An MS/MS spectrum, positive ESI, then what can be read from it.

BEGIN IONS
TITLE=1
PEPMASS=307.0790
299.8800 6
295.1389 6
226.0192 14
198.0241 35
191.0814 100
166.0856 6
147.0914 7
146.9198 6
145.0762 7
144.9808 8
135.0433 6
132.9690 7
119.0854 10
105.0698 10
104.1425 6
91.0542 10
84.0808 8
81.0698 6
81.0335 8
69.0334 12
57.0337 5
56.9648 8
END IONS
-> Composition C13H16NaO7+; not identified further. This scan alone may not settle the call. Much of the strong signal is not assigned to this ion. Collision energy 40.

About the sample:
Organism listed for the study: Homo sapiens
Project: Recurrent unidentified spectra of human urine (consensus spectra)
